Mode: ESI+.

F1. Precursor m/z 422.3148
229.1452 999 C12H21O4+
67.0549 909 C5H7+
81.0706 753 C6H9+
109.1021 675 C8H13+
277.2181 590 C18H29O2+
269.1765 462
93.0708 444 C7H9+
55.0549 426 C4H7+
195.1403 407 C12H19O2+
173.1189 400 C9H17O3+
Call: Likely the lipid MG 18:1;O3 (C21H40O7, [M+NH4]+). Estimated probability 0.71. tR 331 s.

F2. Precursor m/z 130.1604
130.1602 999 C8H20N+ precursor
88.1128 493 C5H14N+ (C3H6 lost)
87.0048 365
74.0970 94 C4H12N+ (C4H8 lost)
57.0708 92 C4H9+ (C4H11N lost)
74.0242 90
77.9994 82
113.9648 66
84.0815 47
85.0658 30
Call: Ion formula probably C8H20N+. Class: Organonitrogen compounds. A better scan would help confirm this. Estimated probability 0.89. tR 332 s.

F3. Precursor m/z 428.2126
165.0924 999 C10H13O2+
137.0974 118 C9H13O+
276.1286 103 C12H22NO4S+
81.0705 45 C6H9+
109.1021 43 C8H13+
126.0230 37
95.0865 30
428.2076 28 C21H34NO6S+ precursor
55.0549 27
313.2401 26
Call: Ion C21H34NO6S+, likely [M+H]+ of C21H33NO6S; structure open. Class: Benzopyrans. Estimated probability 0.81. tR 334 s.
Ranked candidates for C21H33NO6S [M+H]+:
Cc1c(C)c2c(c(C)c1O)CCC(C)(CCCC(C)C(=O)NCCS(=O)(=O)O)O2 (in silico) 0.18
none of these 0.82

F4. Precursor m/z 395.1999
272.1302 999 C16H18NO3+
271.1223 821
395.1994 771 C23H27N2O4+ precursor
226.1244 381 C15H16NO+
212.1087 314 C14H14NO+
124.0768 191 C7H10NO+
120.0818 161 C8H10N+
198.0930 142 C13H12NO+
254.1192 106 C16H16NO2+
165.0199 72 C8H5O4+
Call: Ion formula probably C23H27N2O4+. A better scan would help confirm this. Estimated probability 0.84. tR 335 s.

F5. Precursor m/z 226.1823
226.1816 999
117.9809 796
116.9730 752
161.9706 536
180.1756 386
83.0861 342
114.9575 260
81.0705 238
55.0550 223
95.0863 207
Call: Ion formula probably C13H24NO2+. A better scan would help confirm this. tR 335 s.

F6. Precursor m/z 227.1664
209.1553 999 C13H21O2+ (H2O lost)
57.0706 169 C4H9+
153.0923 106 C9H13O2+ (C4H10O lost)
227.1660 68 C13H23O3+ precursor
125.0972 43 C8H13O+
123.0815 26
69.0705 23
107.0863 19
109.0658 17
68.9976 16
Call: Ion C13H23O3+, likely [M+H]+ of C13H22O3; structure open. A better scan would help confirm this. Estimated probability 0.73. tR 336 s.

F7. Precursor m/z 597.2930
464.2867 999
126.0231 376 C2H8NO3S+
135.1180 117 C10H15+
482.2914 110
201.1663 95
95.0865 92 C7H11+
67.0548 92 C5H7+
208.0653 88 C7H14NO4S+
215.1811 79
321.2599 71
Call: Likely Taurochenodeoxycholic acid 3-sulfate, CC(CCC(=O)NCCS(=O)(=O)O)C1CCC2C3C(O)CC4CC(OS(=O)(=O)O)CCC4(C)C3CCC12C or a close isomer (C26H45NO9S2, [M+NH4]+). Class: Steroids and steroid derivatives. Estimated probability 0.86. tR 337 s.
Ranked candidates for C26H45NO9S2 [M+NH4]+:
Taurochenodeoxycholic acid 3-sulfate, CC(CCC(=O)NCCS(=O)(=O)O)C1CCC2C3C(O)CC4CC(OS(=O)(=O)O)CCC4(C)C3CCC12C 0.36
Taurochenodeoxycholic acid 7-sulfate, CC(CCC(=O)NCCS(=O)(=O)O)C1CCC2C3C(OS(=O)(=O)O)CC4CC(O)CCC4(C)C3CCC12C 0.12
taurodeoxycholic acid 3-sulfate, CC(CCC(=O)NCCS(=O)(=O)O)C1CCC2C3CCC4CC(OS(=O)(=O)O)CCC4(C)C3CC(O)C12C 0.09
none of these 0.43

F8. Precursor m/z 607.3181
166.0876 999 C9H12NO2+
148.0769 464 C9H10NO+
291.1724 398
106.0661 98 C7H8N+
273.1615 60
149.0850 21
607.3168 18 C33H43N4O7+ precursor
357.1472 16
164.0720 16
168.1033 14
Call: Ion formula probably C33H43N4O7+. A better scan would help confirm this. Estimated probability 0.78. tR 338 s.

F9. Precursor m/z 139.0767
139.0766 999 C8H11O2+ precursor
116.9729 223
97.0658 167 C6H9O+ (C2H2O lost)
83.0499 79 C5H7O+ (C3H4O lost)
57.9355 73
93.0708 58 C7H9+ (CH2O2 lost)
95.0865 52 C7H11+ (CO2 lost)
121.1020 50
69.0704 32 C5H9+ (C3H2O2 lost)
55.0551 31 C4H7+ (C4H4O2 lost)
Call: Ion formula probably C8H11O2+. A better scan would help confirm this. Estimated probability 0.54. tR 338 s.
Ranked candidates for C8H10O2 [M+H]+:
4-Hydroxyphenylethanol, OCCc1ccc(O)cc1 0.15
2-acetyl-3-methylcyclopent-2-en-1-one, CC(=O)C1=C(C)CCC1=O 0.03
none of these 0.82

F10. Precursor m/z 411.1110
167.0353 999 C8H7O4+
291.0521 983 C14H11O7+
179.0352 567 C9H7O4+
411.1092 398 C22H19O8+ precursor
125.0242 386 C6H5O3+
287.0928 300 C16H15O5+
147.0454 240 C9H7O2+
97.0292 210 C5H5O2+
113.0240 142 C5H5O3+
81.0706 97 C6H9+
Call: Ion C22H19O8+, likely [M+H]+ of C22H18O8; structure open. A better scan would help confirm this. Estimated probability 0.77. tR 340 s.

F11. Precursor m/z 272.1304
272.1302 999 C16H18NO3+ precursor
254.1194 112 C16H16NO2+ (H2O lost)
120.0818 106 C8H10N+
212.1086 89 C14H14NO+ (C2H4O2 lost)
257.1071 66
196.1140 56 C14H14N+ (C2H4O3 lost)
134.0977 43 C9H12N+
198.0932 41 C13H12NO+ (C3H6O2 lost)
226.1247 31 C15H16NO+ (CH2O2 lost)
194.0978 28 C14H12N+ (C2H6O3 lost)
Call: Ion C16H18NO3+, likely [M+H]+ of C16H17NO3; structure open. A better scan would help confirm this. Estimated probability 0.77. tR 340 s.

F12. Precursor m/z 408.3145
355.2657 999 C24H35O2+ (2 H2O + NH3 lost)
373.2766 527 C24H37O3+ (H2O + NH3 lost)
95.0861 188 C7H11+
107.0867 167 C8H11+
119.0867 166 C9H11+
81.0706 144 C6H9+
105.0707 142 C8H9+
145.1022 137 C11H13+
97.0656 121 C6H9O+
159.1184 119 C12H15+
Call: Tentatively 12-Ketolithocholic acid, CC(CCC(=O)O)C1CCC2C3CCC4CC(O)CCC4(C)C3CC(=O)C12C (C24H38O4, [M+NH4]+). Class: Steroids and steroid derivatives. A better scan would help confirm this. Estimated probability 0.60. tR 340 s.
Ranked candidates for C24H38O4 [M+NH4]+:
12-Ketolithocholic acid, CC(CCC(=O)O)C1CCC2C3CCC4CC(O)CCC4(C)C3CC(=O)C12C 0.60
3a,7k-chenodeoxy-cholic-acid, CC(CCC(=O)O)C1CCC2C3C(=O)CC4CC(O)CCC4(C)C3CCC12C 0.06
3beta-Hydroxy-11-oxo-5beta-cholan-24-oic Acid, CC(CCC(=O)O)C1CCC2C3CCC4CC(O)CCC4(C)C3C(=O)CC12C 0.03
CC(CCC(=O)O)C1CCC2C3CC(=O)C4CC(O)CCC4(C)C3CCC12C 0.03
none of these 0.28

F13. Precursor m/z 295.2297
277.2189 999 C18H29O2+ (H2O lost)
67.0549 729 C5H7+
99.0812 561 C6H11O+
81.0706 546 C6H9+
55.0549 510 C4H7+
95.0863 483 C7H11+
71.0862 460 C5H11+
93.0707 420 C7H9+
79.0546 381 C6H7+
295.2294 379 C18H31O3+ precursor
Call: Ion formula probably C18H31O3+. Estimated probability 0.80. tR 341 s.

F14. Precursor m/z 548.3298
397.3128 999 C24H45O2S+
415.3245 694 C24H47O3S+
468.3722 641 C27H50NO5+ (SO3 lost)
379.3023 271
107.0866 245 C8H11+
81.0706 228 C6H9+
119.0867 212 C9H11+
159.1180 197 C12H15+
145.1023 188 C11H13+
109.1025 164 C8H13+
Call: The ion is C27H50NO8S+. Class: Steroids and steroid derivatives. A better scan would help confirm this. Estimated probability 0.95. tR 342 s.

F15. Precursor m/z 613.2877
462.2710 999
126.0231 712 C2H8NO3S+
480.2817 585
498.2923 454 C23H48NO6S2+
337.2546 332
209.1343 275
319.2445 209
516.3033 184 C26H46NO7S+ (H3NO3S lost)
208.0658 165 C7H14NO4S+
159.1183 150 C12H15+
Call: Tentatively 3-Sulfocholyltaurine, CC(CCC(=O)NCCS(=O)(=O)O)C1CCC2C3C(O)CC4CC(OS(=O)(=O)O)CCC4(C)C3CC(O)C12C or a related isomer (C26H45NO10S2, [M+NH4]+). Class: Steroids and steroid derivatives. Estimated probability 0.52. tR 344 s.
Ranked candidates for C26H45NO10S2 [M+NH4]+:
3-Sulfocholyltaurine, CC(CCC(=O)NCCS(=O)(=O)O)C1CCC2C3C(O)CC4CC(OS(=O)(=O)O)CCC4(C)C3CC(O)C12C 0.26
CC(CCC(=O)NCCS(=O)(=O)O)C1CCC2C3C(OS(=O)(=O)O)CC4CC(O)CCC4(C)C3CC(O)C12C 0.16
none of these 0.58

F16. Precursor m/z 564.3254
413.3083 999 C24H45O3S+
431.3183 875 C24H47O4S+
95.0862 221 C7H11+
159.1179 220 C12H15+
145.1024 186 C11H13+
107.0865 159 C8H11+
105.0709 151 C8H9+
81.0706 142 C6H9+
93.0707 128 C7H9+
171.1181 100 C13H15+
Call: Ion C27H50NO9S+, likely [M+NH4]+ of C27H46O9S; structure open. Class: Steroids and steroid derivatives. A better scan would help confirm this. Estimated probability 0.84. tR 346 s.

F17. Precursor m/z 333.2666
279.2339 999 C18H31O2+ (3 H2O lost)
81.0705 848 C6H9+
67.0549 665 C5H7+
95.0863 633 C7H11+
93.0707 285 C7H9+
113.0970 270 C7H13O+
123.1179 254 C9H15+
109.1021 231 C8H13+
69.0705 218 C5H9+
297.2444 217 C18H33O3+ (2 H2O lost)
Call: Ion formula probably C18H37O5+. This ion alone may not settle the call. Estimated probability 0.53. tR 347 s.

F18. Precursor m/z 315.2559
279.2344 999 C18H31O2+ (2 H2O lost)
81.0706 944 C6H9+
67.0549 780 C5H7+
95.0864 727 C7H11+
85.1019 380 C6H13+
203.1295 366 C10H19O4+
121.1025 350 C9H13+
113.0969 343 C7H13O+
93.0708 312 C7H9+
69.0704 308 C5H9+
Call: Tentatively Dibutyl sebacate, CCCCOC(=O)CCCCCCCCC(=O)OCCCC (C18H34O4, [M+H]+). A better scan would help confirm this. Estimated probability 0.67. tR 348 s.
Ranked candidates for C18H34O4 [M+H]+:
Dibutyl sebacate, CCCCOC(=O)CCCCCCCCC(=O)OCCCC 0.67
none of these 0.33

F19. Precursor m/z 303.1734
180.1032 999 C10H14NO2+
303.1716 901 C17H23N2O3+ precursor
124.0765 426 C7H10NO+
243.1510 400 C15H19N2O+ (C2H4O2 lost)
138.0920 145 C8H12NO+
215.1199 143 C13H15N2O+ (C4H8O2 lost)
120.0818 129 C8H10N+
95.0861 104 C7H11+
99.0450 81 C5H7O2+
121.0897 77
Call: Ion formula probably C17H23N2O3+. A better scan would help confirm this. Estimated probability 0.61. tR 349 s.
Ranked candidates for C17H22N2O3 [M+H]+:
CCC1=C(C)C(=O)NC1=Cc1[nH]c(C)c(CCC(=O)O)c1C 0.19
none of these 0.81

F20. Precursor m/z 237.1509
179.1083 999 C11H15O2+ (C3H6O lost)
137.0973 490 C9H13O+
159.1181 361 C12H15+ (C2H6O3 lost)
123.0817 303 C8H11O+
119.0867 176 C9H11+
177.1289 163 C12H17O+ (C2H4O2 lost)
95.0866 138 C7H11+
135.1179 128 C10H15+
161.0974 124 C11H13O+ (C3H8O2 lost)
81.0706 85 C6H9+
Call: Ion formula probably C14H21O3+. A better scan would help confirm this. Estimated probability 0.67. tR 350 s.
Ranked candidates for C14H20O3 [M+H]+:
CC(=O)C=C(C)C12OOC(C=C1C)CC2(C)C 0.30
CC(=O)C=C(C)C12OC1(C)C1OC1CC2(C)C 0.07
4-[5-(4-oxopentan-2-yl)furan-2-yl]pentan-2-one, CC(=O)CC(C)c1ccc(C(C)CC(C)=O)o1 0.07
none of these 0.56

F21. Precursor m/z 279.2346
81.0706 999 C6H9+
279.2340 918 C18H31O2+ precursor
149.0246 914
219.0587 829
67.0549 818 C5H7+
95.0864 639 C7H11+
201.0483 607
79.0548 249 C6H7+
109.1021 191 C8H13+
55.0550 170 C4H7+
Call: Ion formula probably C18H31O2+. A better scan would help confirm this. Estimated probability 0.59. tR 350 s.

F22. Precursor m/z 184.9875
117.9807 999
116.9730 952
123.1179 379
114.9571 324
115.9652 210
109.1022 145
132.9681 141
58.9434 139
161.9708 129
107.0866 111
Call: Reads as inorganic or metal-containing ion. A better scan would help confirm this. Estimated probability 0.59. tR 351 s.

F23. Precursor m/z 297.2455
279.2343 999 C18H31O2+ (H2O lost)
81.0706 723 C6H9+
67.0549 661 C5H7+
95.0863 583 C7H11+
113.0972 425 C7H13O+
69.0705 313 C5H9+
93.0708 262 C7H9+
55.0550 260 C4H7+
85.1017 260 C6H13+
79.0548 223 C6H7+
Call: Ion formula probably C18H33O3+. A better scan would help confirm this. Estimated probability 0.78. tR 353 s.

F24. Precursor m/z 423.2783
405.2670 999 C24H37O5+ (H2O lost)
95.0863 317 C7H11+
93.0706 270 C7H9+
341.2492 242 C23H33O2+ (CH6O4 lost)
105.0709 217 C8H9+
81.0706 205 C6H9+
107.0867 205 C8H11+
145.1026 161 C11H13+
423.2786 159 C24H39O6+ precursor
91.0550 138 C7H7+
Call: Ion formula probably C24H39O6+. This ion alone may not settle the call. Estimated probability 0.79. tR 358 s.

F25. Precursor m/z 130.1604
130.1602 999 C8H20N+ precursor
88.1128 466 C5H14N+ (C3H6 lost)
87.0047 188
74.0970 94 C4H12N+ (C4H8 lost)
74.0243 90
57.0706 85 C4H9+ (C4H11N lost)
84.0816 45
113.9648 43
77.9993 39
85.0653 26
Call: Ion formula probably C8H20N+. A better scan would help confirm this. Estimated probability 0.63. tR 360 s.

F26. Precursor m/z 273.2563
228.1975 999 C13H26NO2+ (C2H7N lost)
95.0863 295 C7H11+
193.1605 243
109.1023 198 C8H13+
175.1494 183
81.0705 159 C6H9+
67.0548 127 C5H7+
83.0861 116 C6H11+
211.1709 90
97.1021 78 C7H13+
Call: Ion formula probably C15H33N2O2+. A better scan would help confirm this. Estimated probability 0.59. tR 361 s.

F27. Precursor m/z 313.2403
295.2291 999 C18H31O3+ (H2O lost)
277.2188 562 C18H29O2+ (2 H2O lost)
141.1288 483 C9H17O+
67.0549 416 C5H7+
71.0861 386 C5H11+
81.0704 339 C6H9+
99.0813 320 C6H11O+
93.0708 202 C7H9+
169.1236 197 C10H17O2+
79.0549 196 C6H7+
Call: Ion formula probably C18H33O4+. A better scan would help confirm this. Estimated probability 0.80. tR 366 s.
Ranked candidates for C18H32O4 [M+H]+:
CCCCCC(=O)CCCC(=O)CCCCCCCC(=O)O (in silico) 0.06
none of these 0.94

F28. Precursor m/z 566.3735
141.0558 999 C7H9O3+
355.2657 835 C24H35O2+
373.2764 349 C24H37O3+
391.2869 258 C24H39O4+
81.0704 251 C6H9+
145.1028 249 C11H13+
95.0501 242 C6H7O+
159.1180 241 C12H15+
123.0452 223 C7H7O2+
67.0549 187 C5H7+
Call: Ion C31H52NO8+, likely [M+NH4]+ of C31H48O8; structure open. Estimated probability 0.81. tR 366 s.

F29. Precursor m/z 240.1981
95.0864 999 C7H11+
81.0706 683 C6H9+
67.0549 421 C5H7+
121.1023 308 C9H13+
223.1707 298 C14H23O2+ (NH3 lost)
109.1021 243 C8H13+
79.0549 227 C6H7+
240.1980 205 C14H26NO2+ precursor
93.0708 200 C7H9+
55.0550 184 C4H7+
Call: Ion formula probably C14H26NO2+. A better scan would help confirm this. Estimated probability 0.72. tR 367 s.

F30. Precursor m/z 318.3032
318.3026 999 C18H40NO3+ precursor
256.2652 440 C16H34NO+ (C2H6O2 lost)
88.0763 197 C4H10NO+
113.0604 163 C6H9O2+
97.0655 153 C6H9O+
102.0923 149 C5H12NO+
70.0658 146 C4H8N+
123.0817 102 C8H11O+
69.0706 89 C5H9+
99.0448 87 C5H7O2+
Call: Ion formula probably C18H40NO3+. Estimated probability 0.89. tR 367 s.

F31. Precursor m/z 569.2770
88.0401 999 C3H6NO2+
569.2766 211 C28H45N2O6S2+ precursor
91.0549 195 C7H7+
67.0549 186 C5H7+
105.0708 166 C8H9+
93.0707 148 C7H9+
480.2290 135
131.0867 135 C10H11+
79.0549 130 C6H7+
119.0865 105 C9H11+
Call: Ion C28H45N2O6S2+, likely [M+H]+ of C28H44N2O6S2; structure open. A better scan would help confirm this. Estimated probability 0.70. tR 367 s.

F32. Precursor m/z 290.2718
290.2714 999 C16H36NO3+ precursor
242.2497 410 C15H32NO+ (CH4O2 lost)
88.0764 314 C4H10NO+
74.0607 109 C3H8NO+
56.0502 98 C3H6N+
57.0706 87 C4H9+
118.0872 64 C5H12NO2+
58.0659 53 C3H8N+
122.0823 50 C4H12NO3+
71.0860 45 C5H11+
Call: Ion C16H36NO3+, likely [M+H]+ of C16H35NO3; structure open. Class: Organonitrogen compounds. A better scan would help confirm this. Estimated probability 0.78. tR 368 s.
Ranked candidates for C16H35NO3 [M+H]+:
N,N-bis(2-hydroxyethyl)dodecan-1-amine oxide, CCCCCCCCCCCC[N+]([O-])(CCO)CCO 0.40
none of these 0.60

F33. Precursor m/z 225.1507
225.1510 999 C13H21O3+ precursor
117.9809 106
94.0741 97
166.0597 78
57.0705 75 C4H9+
93.0709 73 C7H9+
161.9714 65
79.0548 59 C6H7+
121.0661 57 C8H9O+
95.0861 46 C7H11+
Call: Ion formula probably C13H21O3+. A better scan would help confirm this. Estimated probability 0.84. tR 368 s.

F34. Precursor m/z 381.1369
107.0500 999 C7H7O+
287.0937 463 C16H15O5+ (C6H6O lost)
181.0509 437 C9H9O4+
139.0401 217 C7H7O3+
163.0406 151 C9H7O3+
275.0937 145 C15H15O5+
193.0511 64 C10H9O4+
169.0514 38
79.0549 33
233.0834 23
Call: Ion C22H21O6+, likely [M+H]+ of C22H20O6; structure open. A better scan would help confirm this. Estimated probability 0.80. tR 369 s.
Ranked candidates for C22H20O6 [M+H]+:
O=C(CCc1ccc(O)cc1)c1c(O)cc(O)c(Cc2ccccc2O)c1O (in silico) 0.13
CC(=O)c1c(O)c(Cc2ccccc2O)c(O)c(Cc2ccccc2O)c1O 0.03
none of these 0.84

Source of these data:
Organism: Mus musculus
Instrument: Q Exactive
Data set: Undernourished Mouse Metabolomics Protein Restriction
